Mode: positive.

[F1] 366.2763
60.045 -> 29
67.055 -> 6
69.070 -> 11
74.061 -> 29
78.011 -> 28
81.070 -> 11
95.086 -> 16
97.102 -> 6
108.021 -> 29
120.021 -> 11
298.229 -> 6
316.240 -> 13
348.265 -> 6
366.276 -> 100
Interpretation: Tentative composition C19H41ClNO3+. Estimated probability 0.74. Observed at 248 s.
Peak formulas, by exact mass: m/z 60.045 C2H6NO+; m/z 67.055 C5H7+; m/z 69.070 C5H9+; m/z 74.061 C3H8NO+; m/z 78.011 C2H5ClN+; m/z 81.070 C6H9+; m/z 95.086 C7H11+; m/z 97.102 C7H13+; m/z 108.021 C3H7ClNO+; m/z 120.021 C4H7ClNO+; m/z 316.240 C18H35ClNO+ loss of CH6O2; m/z 366.276 C19H41ClNO3+ precursor

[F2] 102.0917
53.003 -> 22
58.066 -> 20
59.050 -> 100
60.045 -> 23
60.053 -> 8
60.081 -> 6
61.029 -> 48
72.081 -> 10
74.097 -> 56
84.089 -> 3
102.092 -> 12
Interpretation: Tentative composition C5H12NO+. Possibly formed in the source. Estimated probability 0.90. Observed at 270 s.
Peak formulas, by exact mass: m/z 58.066 C3H8N+ loss of C2H4O; m/z 59.050 C3H7O+ loss of C2H5N; m/z 60.045 C2H6NO+ loss of C3H6; m/z 60.081 C3H10N+ loss of C2H2O; m/z 72.081 C4H10N+ loss of CH2O; m/z 74.097 C4H12N+ loss of CO; m/z 102.092 C5H12NO+ precursor

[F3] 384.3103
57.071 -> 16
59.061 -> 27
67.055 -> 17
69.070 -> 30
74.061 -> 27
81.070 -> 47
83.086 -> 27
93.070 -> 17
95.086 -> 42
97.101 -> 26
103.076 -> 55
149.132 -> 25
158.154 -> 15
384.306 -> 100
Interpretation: Formula candidates: C22H42NO4+ (score 0.72, explains 73%). Top candidate: [M+H]+ of C22H41NO4. Assuming C22H42NO4+: assigned ions: 158.154 C9H20NO+, 149.132 C11H17+, 103.076 C5H11O2+, 97.101 C7H13+, 95.086 C7H11+, 93.070 C7H9+, 83.086 C6H11+, 81.070 C6H9+, 74.061 C3H8NO+, 69.070 C5H9+, 67.055 C5H7+, 57.071 C4H9+. Observed at 275 s.

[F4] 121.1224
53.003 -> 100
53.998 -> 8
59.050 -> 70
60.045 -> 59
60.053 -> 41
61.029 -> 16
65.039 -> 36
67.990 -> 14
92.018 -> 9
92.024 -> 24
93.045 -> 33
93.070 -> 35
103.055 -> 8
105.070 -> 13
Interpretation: No annotation. Observed at 276 s.

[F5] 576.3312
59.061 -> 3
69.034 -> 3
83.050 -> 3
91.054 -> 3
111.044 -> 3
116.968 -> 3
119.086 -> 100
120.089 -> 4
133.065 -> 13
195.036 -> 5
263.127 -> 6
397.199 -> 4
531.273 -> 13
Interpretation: Fragments with one fitting formula: 133.065 C9H9O+, 119.086 C9H11+. Observed at 265 s.

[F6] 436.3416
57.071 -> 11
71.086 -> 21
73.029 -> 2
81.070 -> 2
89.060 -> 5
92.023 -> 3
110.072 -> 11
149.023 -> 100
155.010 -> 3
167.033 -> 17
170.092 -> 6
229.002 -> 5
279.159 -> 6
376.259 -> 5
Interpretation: Likely formula C26H42O4 ([M+NH4]+, ion C26H46NO4+). Estimated probability 0.89. Observed at 265 s.
Peak formulas, by exact mass: m/z 57.071 C4H9+; m/z 71.086 C5H11+; m/z 149.023 C8H5O3+; m/z 279.159 C16H23O4+
Possible structures for C26H42O4 [M+NH4]+ (probability): Dinonyl phthalate, CCCCCCCCCOC(=O)c1ccccc1C(=O)OCCCCCCCCC 0.11; Octyl decyl phthalate, CCCCCCCCCCOC(=O)c1ccccc1C(=O)OCCCCCCCC 0.05; 1-O-heptyl 2-O-undecyl benzene-1,2-dicarboxylate, CCCCCCCCCCCOC(=O)c1ccccc1C(=O)OCCCCCCC 0.04; bis(2-ethylheptyl) benzene-1,2-dicarboxylate, CCCCCC(CC)COC(=O)c1ccccc1C(=O)OCC(CC)CCCCC 0.03; none of these 0.77

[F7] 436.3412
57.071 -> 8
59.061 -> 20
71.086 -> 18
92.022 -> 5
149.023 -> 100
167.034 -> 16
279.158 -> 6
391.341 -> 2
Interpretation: Likely formula C26H42O4 ([M+NH4]+, ion C26H46NO4+). Class: Benzene and substituted derivatives. Estimated probability 0.84. Observed at 274 s.
Peak formulas, by exact mass: m/z 57.071 C4H9+; m/z 71.086 C5H11+; m/z 149.023 C8H5O3+; m/z 167.034 C8H7O4+

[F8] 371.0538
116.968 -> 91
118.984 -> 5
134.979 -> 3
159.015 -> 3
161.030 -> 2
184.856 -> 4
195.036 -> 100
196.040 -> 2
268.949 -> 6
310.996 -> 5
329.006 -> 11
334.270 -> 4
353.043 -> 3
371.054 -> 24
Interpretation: Reads as metal adduct ion. Estimated probability 0.78. Observed at 263 s.

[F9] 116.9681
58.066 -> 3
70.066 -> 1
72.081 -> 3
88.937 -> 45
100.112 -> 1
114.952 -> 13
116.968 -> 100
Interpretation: Reads as inorganic or metal-containing ion. Estimated probability 0.80. Observed at 254 s.

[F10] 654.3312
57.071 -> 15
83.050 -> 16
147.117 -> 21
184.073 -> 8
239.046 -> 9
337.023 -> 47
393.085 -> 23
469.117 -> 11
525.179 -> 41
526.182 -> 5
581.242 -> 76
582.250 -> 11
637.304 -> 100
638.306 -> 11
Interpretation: Tentative composition C33H54NO8P2+. Class: Organic phosphoric acids and derivatives. Estimated probability 0.77. Observed at 259 s.
Peak formulas, by exact mass: m/z 57.071 C4H9+; m/z 83.050 C5H7O+; m/z 147.117 C11H15+; m/z 184.073 C5H15NO4P+; m/z 337.023 C11H15O8P2+; m/z 469.117 C21H27O8P2+; m/z 525.179 C25H35O8P2+; m/z 581.242 C29H43O8P2+ loss of C4H11N; m/z 582.250 C29H44O8P2+•

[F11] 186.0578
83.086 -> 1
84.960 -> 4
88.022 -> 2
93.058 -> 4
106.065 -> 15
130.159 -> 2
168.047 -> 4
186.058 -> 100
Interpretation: Tentative composition C8H12NO2S+. Estimated probability 0.62. Observed at 273 s.
Peak formulas, by exact mass: m/z 88.022 C3H6NS+ loss of C5H6O2; m/z 93.058 C6H7N+•; m/z 106.065 C7H8N+ loss of CH4O2S; m/z 168.047 C8H10NOS+ loss of H2O; m/z 186.058 C8H12NO2S+ precursor

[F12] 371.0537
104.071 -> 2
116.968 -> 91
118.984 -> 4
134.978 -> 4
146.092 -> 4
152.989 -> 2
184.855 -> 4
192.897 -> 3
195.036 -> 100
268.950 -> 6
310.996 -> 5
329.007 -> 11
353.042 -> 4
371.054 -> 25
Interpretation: Reads as metal adduct ion. Estimated probability 0.78. Observed at 272 s.

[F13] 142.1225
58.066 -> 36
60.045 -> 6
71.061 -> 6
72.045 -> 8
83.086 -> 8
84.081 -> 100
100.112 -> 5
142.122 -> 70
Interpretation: Likely formula C8H15NO ([M+H]+, ion C8H16NO+). Estimated probability 0.72. Observed at 270 s.
Peak formulas, by exact mass: m/z 58.066 C3H8N+ loss of C5H8O; m/z 60.045 C2H6NO+ loss of C6H10; m/z 72.045 C3H6NO+ loss of C5H10; m/z 83.086 C6H11+ loss of C2H5NO; m/z 84.081 C5H10N+ loss of C3H6O; m/z 100.112 C6H14N+ loss of C2H2O; m/z 142.122 C8H16NO+ precursor

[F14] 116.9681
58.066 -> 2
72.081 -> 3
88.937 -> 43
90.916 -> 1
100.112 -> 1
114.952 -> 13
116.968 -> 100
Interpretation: Reads as inorganic or metal-containing ion. Estimated probability 0.80. Observed at 263 s.

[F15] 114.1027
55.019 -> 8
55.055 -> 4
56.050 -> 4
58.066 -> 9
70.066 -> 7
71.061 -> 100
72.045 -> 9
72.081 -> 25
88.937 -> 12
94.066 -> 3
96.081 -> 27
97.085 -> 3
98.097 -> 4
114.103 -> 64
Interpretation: Likely formula C5H11N3 ([M+H]+, ion C5H12N3+). Estimated probability 0.73. Observed at 270 s.
Peak formulas, by exact mass: m/z 55.055 C4H7+ loss of CH5N3; m/z 58.066 C3H8N+ loss of C2H4N2; m/z 70.066 C4H8N+ loss of CH4N2; m/z 71.061 C3H7N2+ loss of C2H5N; m/z 72.081 C4H10N+ loss of CH2N2; m/z 114.103 C5H12N3+ precursor

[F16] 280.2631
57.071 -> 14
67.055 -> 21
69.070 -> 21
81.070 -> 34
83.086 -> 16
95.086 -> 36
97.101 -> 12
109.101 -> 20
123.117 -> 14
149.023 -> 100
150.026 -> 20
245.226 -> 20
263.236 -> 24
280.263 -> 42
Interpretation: Ion formula C18H34NO+; adduct and structure open. Estimated probability 0.96. Observed at 268 s.
Peak formulas, by exact mass: m/z 57.071 C4H9+; m/z 67.055 C5H7+; m/z 69.070 C5H9+; m/z 81.070 C6H9+; m/z 83.086 C6H11+; m/z 95.086 C7H11+; m/z 97.101 C7H13+; m/z 109.101 C8H13+; m/z 123.117 C9H15+; m/z 280.263 C18H34NO+ precursor

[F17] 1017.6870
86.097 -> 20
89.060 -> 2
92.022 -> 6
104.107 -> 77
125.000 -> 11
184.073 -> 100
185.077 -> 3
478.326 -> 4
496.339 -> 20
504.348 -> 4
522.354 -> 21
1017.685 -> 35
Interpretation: Fragments with one fitting formula: 104.107 C5H14NO+, 86.097 C5H12N+. Observed at 249 s.

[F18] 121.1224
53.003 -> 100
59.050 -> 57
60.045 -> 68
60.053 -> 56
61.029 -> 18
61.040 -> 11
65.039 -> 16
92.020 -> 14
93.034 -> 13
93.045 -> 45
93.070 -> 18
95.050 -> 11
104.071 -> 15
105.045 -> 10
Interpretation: Not annotated. Observed at 268 s.

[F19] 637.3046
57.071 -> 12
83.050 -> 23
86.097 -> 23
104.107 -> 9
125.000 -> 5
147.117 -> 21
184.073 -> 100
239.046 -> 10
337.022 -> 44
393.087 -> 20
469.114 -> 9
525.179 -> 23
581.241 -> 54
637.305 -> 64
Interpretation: Fragments with one fitting formula: 147.117 C11H15+, 104.107 C5H14NO+, 86.097 C5H12N+, 83.050 C5H7O+. Observed at 260 s.

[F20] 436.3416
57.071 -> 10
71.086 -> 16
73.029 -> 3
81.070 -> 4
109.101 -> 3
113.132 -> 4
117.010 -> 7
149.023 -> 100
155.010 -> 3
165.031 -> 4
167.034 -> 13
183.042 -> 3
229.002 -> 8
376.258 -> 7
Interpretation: Likely formula C26H42O4 ([M+NH4]+, ion C26H46NO4+). Estimated probability 0.89. Observed at 256 s.
Peak formulas, by exact mass: m/z 57.071 C4H9+; m/z 71.086 C5H11+; m/z 81.070 C6H9+; m/z 113.132 C8H17+; m/z 149.023 C8H5O3+; m/z 167.034 C8H7O4+
Possible structures for C26H42O4 [M+NH4]+ (probability): Dinonyl phthalate, CCCCCCCCCOC(=O)c1ccccc1C(=O)OCCCCCCCCC 0.11; Octyl decyl phthalate, CCCCCCCCCCOC(=O)c1ccccc1C(=O)OCCCCCCCC 0.05; 1-O-heptyl 2-O-undecyl benzene-1,2-dicarboxylate, CCCCCCCCCCCOC(=O)c1ccccc1C(=O)OCCCCCCC 0.04; bis(2-ethylheptyl) benzene-1,2-dicarboxylate, CCCCCC(CC)COC(=O)c1ccccc1C(=O)OCC(CC)CCCCC 0.03; none of these 0.77

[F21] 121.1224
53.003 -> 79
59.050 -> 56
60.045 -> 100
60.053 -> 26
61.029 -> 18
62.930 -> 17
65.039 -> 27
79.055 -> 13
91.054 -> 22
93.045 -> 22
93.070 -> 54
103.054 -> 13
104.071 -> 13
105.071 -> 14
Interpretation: Unknown. Observed at 249 s.

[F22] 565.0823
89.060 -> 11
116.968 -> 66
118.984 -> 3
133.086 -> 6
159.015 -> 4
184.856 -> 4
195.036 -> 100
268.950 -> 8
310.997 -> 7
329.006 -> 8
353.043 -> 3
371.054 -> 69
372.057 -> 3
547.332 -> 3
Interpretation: Fragments with one fitting formula: 133.086 C6H13O3+, 89.060 C4H9O2+. Observed at 268 s.

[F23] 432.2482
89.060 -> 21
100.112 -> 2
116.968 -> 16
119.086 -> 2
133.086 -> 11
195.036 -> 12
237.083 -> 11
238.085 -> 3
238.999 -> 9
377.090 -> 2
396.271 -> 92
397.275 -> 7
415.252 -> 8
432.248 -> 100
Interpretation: Fragments with one fitting formula: 133.086 C6H13O3+, 89.060 C4H9O2+. Observed at 277 s.

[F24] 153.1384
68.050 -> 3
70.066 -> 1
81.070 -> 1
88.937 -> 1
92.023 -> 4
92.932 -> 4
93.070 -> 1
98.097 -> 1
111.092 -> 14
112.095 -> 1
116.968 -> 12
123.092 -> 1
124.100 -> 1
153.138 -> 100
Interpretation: Ion formula C9H17N2+; adduct and structure open. Observed at 269 s.

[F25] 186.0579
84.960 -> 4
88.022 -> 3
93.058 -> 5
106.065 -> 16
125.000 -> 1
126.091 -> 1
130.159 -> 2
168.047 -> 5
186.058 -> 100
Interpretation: Tentative composition C8H12NO2S+. Estimated probability 0.62. Observed at 255 s.
Peak formulas, by exact mass: m/z 88.022 C3H6NS+ loss of C5H6O2; m/z 93.058 C6H7N+•; m/z 106.065 C7H8N+ loss of CH4O2S; m/z 126.091 C7H12NO+ loss of COS; m/z 168.047 C8H10NOS+ loss of H2O; m/z 186.058 C8H12NO2S+ precursor

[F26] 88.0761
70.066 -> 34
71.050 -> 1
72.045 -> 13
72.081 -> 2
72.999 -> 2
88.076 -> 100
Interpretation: Likely formula C4H9NO ([M+H]+, ion C4H10NO+). Estimated probability 0.83. Observed at 268 s.
Peak formulas, by exact mass: m/z 70.066 C4H8N+ loss of H2O; m/z 72.045 C3H6NO+ loss of CH4; m/z 88.076 C4H10NO+ precursor

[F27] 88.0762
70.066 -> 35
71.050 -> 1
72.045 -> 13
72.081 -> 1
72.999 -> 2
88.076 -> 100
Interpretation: Likely formula C4H9NO ([M+H]+, ion C4H10NO+). Estimated probability 0.83. Observed at 256 s.
Peak formulas, by exact mass: m/z 70.066 C4H8N+ loss of H2O; m/z 72.045 C3H6NO+ loss of CH4; m/z 88.076 C4H10NO+ precursor

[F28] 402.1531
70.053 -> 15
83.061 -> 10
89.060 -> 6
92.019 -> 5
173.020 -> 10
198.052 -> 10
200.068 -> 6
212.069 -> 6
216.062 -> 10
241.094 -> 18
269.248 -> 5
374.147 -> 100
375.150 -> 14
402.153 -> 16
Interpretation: Fragments with one fitting formula: 89.060 C4H9O2+, 83.061 C4H7N2+. Observed at 261 s.

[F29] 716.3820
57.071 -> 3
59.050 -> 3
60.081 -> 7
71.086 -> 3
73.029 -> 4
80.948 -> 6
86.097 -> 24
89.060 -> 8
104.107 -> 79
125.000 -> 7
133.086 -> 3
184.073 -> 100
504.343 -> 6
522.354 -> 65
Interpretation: Fragments with one fitting formula: 104.107 C5H14NO+, 89.060 C4H9O2+, 86.097 C5H12N+, 60.081 C3H10N+. Observed at 252 s.

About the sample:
Sample origin: Homo sapiens
Mass spectrometer: Q-Exactive MS
Study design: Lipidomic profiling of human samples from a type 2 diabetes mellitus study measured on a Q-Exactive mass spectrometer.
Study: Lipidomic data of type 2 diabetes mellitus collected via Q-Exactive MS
Tags: metabolomics
MassIVE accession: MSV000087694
